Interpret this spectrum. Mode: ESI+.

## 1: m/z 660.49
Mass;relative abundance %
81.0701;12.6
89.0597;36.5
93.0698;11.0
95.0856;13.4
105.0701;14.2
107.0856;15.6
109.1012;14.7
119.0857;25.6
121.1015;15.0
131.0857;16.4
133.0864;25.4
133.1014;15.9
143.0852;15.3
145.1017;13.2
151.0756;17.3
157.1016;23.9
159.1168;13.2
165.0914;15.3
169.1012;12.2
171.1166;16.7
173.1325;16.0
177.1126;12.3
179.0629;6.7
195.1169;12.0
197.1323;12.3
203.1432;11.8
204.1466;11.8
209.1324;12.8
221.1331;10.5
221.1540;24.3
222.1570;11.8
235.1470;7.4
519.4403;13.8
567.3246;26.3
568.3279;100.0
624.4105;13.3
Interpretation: Small ions: 173.1325 C13H17+, 171.1166 C13H15+, 169.1012 C13H13+, 165.0914 C10H13O2+, 159.1168 C12H15+, 143.0852 C11H11+, 133.1014 C10H13+, 133.0864 C6H13O3+, 131.0857 C10H11+, 121.1015 C9H13+, 119.0857 C9H11+, 109.1012 C8H13+, 107.0856 C8H11+, 105.0701 C8H9+, 95.0856 C7H11+, 93.0698 C7H9+, 89.0597 C4H9O2+, 81.0701 C6H9+. tR 615 s.

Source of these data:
Source given for the study: environmental samples
Mass spectrometer: Q Exactive
Preparation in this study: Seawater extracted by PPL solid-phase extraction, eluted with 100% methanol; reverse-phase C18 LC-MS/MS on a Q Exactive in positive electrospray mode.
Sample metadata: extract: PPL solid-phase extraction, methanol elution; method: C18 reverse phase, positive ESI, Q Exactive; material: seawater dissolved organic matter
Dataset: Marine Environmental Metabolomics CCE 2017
